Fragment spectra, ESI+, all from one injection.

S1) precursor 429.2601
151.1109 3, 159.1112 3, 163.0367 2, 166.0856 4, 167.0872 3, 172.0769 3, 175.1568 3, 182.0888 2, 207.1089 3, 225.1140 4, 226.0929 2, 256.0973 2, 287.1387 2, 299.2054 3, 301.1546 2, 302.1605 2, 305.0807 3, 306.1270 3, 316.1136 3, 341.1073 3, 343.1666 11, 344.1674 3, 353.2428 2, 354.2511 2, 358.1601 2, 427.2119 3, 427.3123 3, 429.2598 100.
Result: Best ion formula, uncertain: C24H38NaO5+. This ion alone may not settle the call. It comes off at 5.8 min.

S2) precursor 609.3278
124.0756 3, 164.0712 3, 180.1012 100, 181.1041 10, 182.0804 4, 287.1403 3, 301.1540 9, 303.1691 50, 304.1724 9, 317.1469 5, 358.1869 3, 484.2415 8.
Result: C33H45N4O7+; most likely C33H44N4O7 as [M+H]+. No structure assigned. Class: Tetrapyrroles and derivatives. It comes off at 5.9 min.
Possible structures for C33H44N4O7 [M+H]+ (probability): CCC1=C(C)C(Cc2[nH]c(Cc3[nH]c(CC4NC(=O)C(C)=C4CCO)c(C)c3CCC(=O)O)c(CCC(=O)O)c2C)NC1=O, p=30% | CC=C1C(=O)NC(Cc2[nH]c(Cc3[nH]c(=CC4NC(=O)C(C)C4CC)c(=CO)c3CCC(=O)O)c(CCC(=O)O)c2C)C1C, p=4% | CCC1C(=O)NC(Cc2[nH]c(Cc3[nH]c(C=C4NC(=O)C(C)C4CC)c(C)c3CCC(=O)O)c(CCC(=O)O)c2C)C1=CO, p=4% | not listed, p=62%
Annotated peaks: 484.2415 C26H34N3O6+ | 317.1469 C17H21N2O4+ | 303.1691 C17H23N2O3+ | 301.1540 C17H21N2O3+ | 182.0804 C9H12NO3+ | 180.1012 C10H14NO2+

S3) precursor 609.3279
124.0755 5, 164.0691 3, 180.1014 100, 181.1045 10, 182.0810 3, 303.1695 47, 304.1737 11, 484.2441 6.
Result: C33H45N4O7+; most likely C33H44N4O7 as [M+H]+. No structure assigned. Class: Tetrapyrroles and derivatives. It comes off at 5.9 min.
Possible structures for C33H44N4O7 [M+H]+ (probability): CCC1=C(C)C(Cc2[nH]c(Cc3[nH]c(CC4NC(=O)C(C)=C4CCO)c(C)c3CCC(=O)O)c(CCC(=O)O)c2C)NC1=O, p=30% | CC=C1C(=O)NC(Cc2[nH]c(Cc3[nH]c(=CC4NC(=O)C(C)C4CC)c(=CO)c3CCC(=O)O)c(CCC(=O)O)c2C)C1C, p=4% | CCC1C(=O)NC(Cc2[nH]c(Cc3[nH]c(C=C4NC(=O)C(C)C4CC)c(C)c3CCC(=O)O)c(CCC(=O)O)c2C)C1=CO, p=4% | not listed, p=62%
Annotated peaks: 303.1695 C17H23N2O3+ | 180.1014 C10H14NO2+ | 124.0755 C7H10NO+

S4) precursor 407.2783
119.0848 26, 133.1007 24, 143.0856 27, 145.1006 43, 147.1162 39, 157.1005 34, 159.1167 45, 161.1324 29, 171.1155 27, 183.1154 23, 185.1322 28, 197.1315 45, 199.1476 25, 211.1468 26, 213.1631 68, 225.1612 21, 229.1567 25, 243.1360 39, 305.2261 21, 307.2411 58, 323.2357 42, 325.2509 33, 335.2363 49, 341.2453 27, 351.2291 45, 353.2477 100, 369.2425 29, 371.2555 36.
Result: Composition C24H39O5+; not identified further. Class: Steroids and steroid derivatives. It comes off at 5.9 min.
Annotated peaks: 371.2555 C24H35O3+ loss of 2 H2O | 341.2453 C23H33O2+ loss of CH6O3 | 335.2363 C24H31O+ loss of H8O4 | 325.2509 C23H33O+ loss of CH6O4 | 323.2357 C23H31O+ loss of CH8O4 | 307.2411 C23H31+ | 305.2261 C23H29+ | 229.1567 C16H21O+ | 213.1631 C16H21+ | 211.1468 C16H19+ | 199.1476 C15H19+ | 197.1315 C15H17+ | 185.1322 C14H17+ | 183.1154 C14H15+ | 171.1155 C13H15+ | 161.1324 C12H17+ | 159.1167 C12H15+ | 157.1005 C12H13+ | 147.1162 C11H15+ | 145.1006 C11H13+ | 143.0856 C11H11+ | 133.1007 C10H13+ | 119.0848 C9H11+

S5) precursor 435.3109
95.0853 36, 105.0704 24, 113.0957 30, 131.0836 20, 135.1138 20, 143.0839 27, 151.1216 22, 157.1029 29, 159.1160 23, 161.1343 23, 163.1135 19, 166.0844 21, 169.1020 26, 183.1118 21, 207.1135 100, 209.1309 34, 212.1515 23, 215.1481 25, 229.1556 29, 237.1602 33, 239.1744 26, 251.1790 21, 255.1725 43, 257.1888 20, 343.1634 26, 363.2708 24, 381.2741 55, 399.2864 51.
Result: Low-mass fragments fit 159.1160 C12H15+, 151.1216 C9H15N2+, 113.0957 C7H13O+, 95.0853 C7H11+. No formula scored well. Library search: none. It comes off at 6.0 min.

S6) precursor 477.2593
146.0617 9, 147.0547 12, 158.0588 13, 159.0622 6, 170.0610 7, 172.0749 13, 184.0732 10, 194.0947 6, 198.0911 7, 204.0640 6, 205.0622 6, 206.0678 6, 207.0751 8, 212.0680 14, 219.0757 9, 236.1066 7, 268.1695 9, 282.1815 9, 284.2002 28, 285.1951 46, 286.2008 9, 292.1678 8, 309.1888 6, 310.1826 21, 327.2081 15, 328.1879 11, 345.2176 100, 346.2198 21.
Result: C25H37N2O7+; most likely C25H36N2O7 as [M+H]+. No structure assigned. It comes off at 6.0 min.

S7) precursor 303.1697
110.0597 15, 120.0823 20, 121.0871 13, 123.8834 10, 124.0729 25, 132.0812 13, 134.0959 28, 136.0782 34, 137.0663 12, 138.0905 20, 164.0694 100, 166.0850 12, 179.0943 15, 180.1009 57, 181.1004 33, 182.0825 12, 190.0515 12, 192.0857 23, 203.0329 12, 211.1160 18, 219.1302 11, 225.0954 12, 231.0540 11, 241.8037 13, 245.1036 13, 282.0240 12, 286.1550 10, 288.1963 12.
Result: C17H23N2O3+; most likely C17H22N2O3 as [M+H]+. No structure assigned. It comes off at 6.0 min.

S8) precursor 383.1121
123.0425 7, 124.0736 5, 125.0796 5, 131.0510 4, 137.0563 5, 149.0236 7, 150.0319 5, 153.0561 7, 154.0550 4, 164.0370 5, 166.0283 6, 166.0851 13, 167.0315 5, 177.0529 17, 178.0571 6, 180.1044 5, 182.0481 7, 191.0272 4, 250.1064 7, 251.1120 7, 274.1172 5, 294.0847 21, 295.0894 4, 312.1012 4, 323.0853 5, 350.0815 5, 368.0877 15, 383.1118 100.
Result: Best ion formula, uncertain: C21H19O7+. A better scan would help confirm this. It comes off at 6.0 min.

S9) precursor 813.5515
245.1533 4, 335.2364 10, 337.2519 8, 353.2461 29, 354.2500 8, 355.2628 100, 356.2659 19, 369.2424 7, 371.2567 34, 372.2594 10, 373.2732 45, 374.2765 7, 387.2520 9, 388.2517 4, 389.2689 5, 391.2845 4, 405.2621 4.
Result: Best ion formula, uncertain: C48H77O10+. A better scan would help confirm this. It comes off at 6.0 min.
Annotated peaks: 405.2621 C24H37O5+ | 387.2520 C24H35O4+ | 373.2732 C24H37O3+ | 371.2567 C24H35O3+ | 369.2424 C24H33O3+ | 355.2628 C24H35O2+ | 353.2461 C24H33O2+ | 337.2519 C24H33O+ | 335.2364 C24H31O+ | 245.1533 C16H21O2+

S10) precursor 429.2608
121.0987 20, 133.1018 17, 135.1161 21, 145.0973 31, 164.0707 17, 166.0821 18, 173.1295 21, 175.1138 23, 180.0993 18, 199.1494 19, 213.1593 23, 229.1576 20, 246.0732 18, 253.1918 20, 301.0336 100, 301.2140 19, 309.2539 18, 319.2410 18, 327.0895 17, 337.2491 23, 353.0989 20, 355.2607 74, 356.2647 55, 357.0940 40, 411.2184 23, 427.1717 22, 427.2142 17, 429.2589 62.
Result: Composition C24H38NaO5+; not identified further. A better scan would help confirm this. It comes off at 6.0 min.

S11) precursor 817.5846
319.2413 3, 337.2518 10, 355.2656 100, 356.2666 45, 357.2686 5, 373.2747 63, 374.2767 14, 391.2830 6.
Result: Composition C48H81O10+; not identified further. A better scan would help confirm this. It comes off at 6.0 min.

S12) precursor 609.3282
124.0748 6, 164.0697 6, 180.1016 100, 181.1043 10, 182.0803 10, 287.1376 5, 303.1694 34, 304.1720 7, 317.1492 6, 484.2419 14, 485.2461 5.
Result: C33H45N4O7+; most likely C33H44N4O7 as [M+H]+. No structure assigned. Class: Tetrapyrroles and derivatives. It comes off at 6.0 min.
Possible structures for C33H44N4O7 [M+H]+ (probability): CCC1=C(C)C(Cc2[nH]c(Cc3[nH]c(CC4NC(=O)C(C)=C4CCO)c(C)c3CCC(=O)O)c(CCC(=O)O)c2C)NC1=O, p=30% | CC=C1C(=O)NC(Cc2[nH]c(Cc3[nH]c(=CC4NC(=O)C(C)C4CC)c(=CO)c3CCC(=O)O)c(CCC(=O)O)c2C)C1C, p=4% | CCC1C(=O)NC(Cc2[nH]c(Cc3[nH]c(C=C4NC(=O)C(C)C4CC)c(C)c3CCC(=O)O)c(CCC(=O)O)c2C)C1=CO, p=4% | not listed, p=62%
Annotated peaks: 484.2419 C26H34N3O6+ | 317.1492 C17H21N2O4+ | 303.1694 C17H23N2O3+ | 287.1376 C16H19N2O3+ | 182.0803 C9H12NO3+ | 180.1016 C10H14NO2+ | 164.0697 C9H10NO2+ | 124.0748 C7H10NO+

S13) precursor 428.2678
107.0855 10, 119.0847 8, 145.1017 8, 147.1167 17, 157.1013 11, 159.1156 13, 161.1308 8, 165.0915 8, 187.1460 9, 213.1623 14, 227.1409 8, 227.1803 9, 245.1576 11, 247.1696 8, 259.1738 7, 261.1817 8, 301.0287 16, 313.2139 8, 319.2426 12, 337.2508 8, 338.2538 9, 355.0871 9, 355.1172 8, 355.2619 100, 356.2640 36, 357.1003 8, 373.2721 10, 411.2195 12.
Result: Low-mass fragments fit 159.1156 C12H15+, 147.1167 C11H15+, 119.0847 C9H11+, 107.0855 C8H11+. No formula scored well. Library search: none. It comes off at 6.0 min.

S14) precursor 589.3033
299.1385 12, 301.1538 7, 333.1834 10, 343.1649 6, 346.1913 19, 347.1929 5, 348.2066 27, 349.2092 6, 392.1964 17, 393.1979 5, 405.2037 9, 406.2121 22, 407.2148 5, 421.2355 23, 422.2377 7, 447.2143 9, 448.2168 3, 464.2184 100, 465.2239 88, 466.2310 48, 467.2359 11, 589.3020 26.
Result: C33H41N4O6+; most likely C33H40N4O6 as [M+H]+. No structure assigned. Class: Tetrapyrroles and derivatives. It comes off at 6.1 min.
Possible structures for C33H40N4O6 [M+H]+ (probability): CC=C1C(=CC2=NC(=Cc3[nH]c(CC4NC(=O)C(CC)=C4C)c(C)c3CCC(=O)O)C(CCC(=O)O)=C2C)NC(=O)C1C (in silico), p=13% | not listed, p=87%
Annotated peaks: 589.3020 C33H41N4O6+ (precursor) | 466.2310 C26H32N3O5+ | 465.2239 C28H33O6+ | 464.2184 C31H30NO3+ | 447.2143 C28H31O5+ | 405.2037 C26H29O4+ | 343.1649 C19H23N2O4+ | 333.1834 C23H25O2+ | 301.1538 C17H21N2O3+ | 299.1385 C17H19N2O3+

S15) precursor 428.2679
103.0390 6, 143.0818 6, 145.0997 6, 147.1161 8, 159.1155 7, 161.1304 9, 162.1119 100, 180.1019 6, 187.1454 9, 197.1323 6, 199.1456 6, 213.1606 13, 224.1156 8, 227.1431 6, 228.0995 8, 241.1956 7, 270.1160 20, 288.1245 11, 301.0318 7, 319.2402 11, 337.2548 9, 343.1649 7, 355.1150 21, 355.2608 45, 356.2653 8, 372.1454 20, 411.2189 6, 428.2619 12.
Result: Low-mass fragments fit 162.1119 C7H16NO3+, 159.1155 C12H15+, 147.1161 C11H15+, 145.0997 C11H13+, 103.0390 C4H7O3+. No formula scored well. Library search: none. It comes off at 6.1 min.

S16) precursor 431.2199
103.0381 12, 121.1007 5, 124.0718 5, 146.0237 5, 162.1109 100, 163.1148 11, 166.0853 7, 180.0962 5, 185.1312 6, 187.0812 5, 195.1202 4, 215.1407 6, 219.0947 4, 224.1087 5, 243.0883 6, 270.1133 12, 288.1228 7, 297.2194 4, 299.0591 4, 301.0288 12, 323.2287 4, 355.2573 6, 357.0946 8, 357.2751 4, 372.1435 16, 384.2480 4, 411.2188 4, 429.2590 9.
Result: Low-mass fragments fit 103.0381 C4H7O3+. No formula scored well. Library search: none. It comes off at 6.1 min.

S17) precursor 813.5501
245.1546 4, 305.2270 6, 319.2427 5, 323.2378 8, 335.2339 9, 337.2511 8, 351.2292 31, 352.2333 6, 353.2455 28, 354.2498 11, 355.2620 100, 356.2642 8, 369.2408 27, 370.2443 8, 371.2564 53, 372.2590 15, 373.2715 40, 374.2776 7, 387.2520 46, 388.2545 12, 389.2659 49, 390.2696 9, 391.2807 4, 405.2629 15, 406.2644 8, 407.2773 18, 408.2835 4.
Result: Best ion formula, uncertain: C48H77O10+. It comes off at 6.2 min.
Annotated peaks: 407.2773 C24H39O5+ | 405.2629 C24H37O5+ | 391.2807 C24H39O4+ | 389.2659 C24H37O4+ | 387.2520 C24H35O4+ | 373.2715 C24H37O3+ | 371.2564 C24H35O3+ | 369.2408 C24H33O3+ | 355.2620 C24H35O2+ | 353.2455 C24H33O2+ | 351.2292 C24H31O2+ | 337.2511 C24H33O+ | 335.2339 C24H31O+

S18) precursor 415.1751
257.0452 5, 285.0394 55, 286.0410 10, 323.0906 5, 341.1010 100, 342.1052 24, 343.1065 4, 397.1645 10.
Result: Candidate ion formulas, none certain: C24H23N4O3+ 0.08. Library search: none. It comes off at 6.2 min.

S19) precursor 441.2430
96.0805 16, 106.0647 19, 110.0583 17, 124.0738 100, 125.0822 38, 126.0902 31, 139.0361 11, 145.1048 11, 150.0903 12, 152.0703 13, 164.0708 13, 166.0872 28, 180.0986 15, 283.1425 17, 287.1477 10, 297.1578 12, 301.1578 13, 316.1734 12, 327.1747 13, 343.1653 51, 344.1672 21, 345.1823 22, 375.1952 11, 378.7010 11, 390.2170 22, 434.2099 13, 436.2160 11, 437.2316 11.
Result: Low-mass fragments fit 152.0703 C8H10NO2+, 106.0647 C7H8N+, 96.0805 C6H10N+. No formula scored well. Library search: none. It comes off at 6.3 min.

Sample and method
Organisms in the study include: Homo sapiens, Rattus norvegicus
MS platform: maXis
Preparation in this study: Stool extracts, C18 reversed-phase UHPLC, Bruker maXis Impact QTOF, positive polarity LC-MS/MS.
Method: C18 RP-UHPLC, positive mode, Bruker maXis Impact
Material: stool
Title: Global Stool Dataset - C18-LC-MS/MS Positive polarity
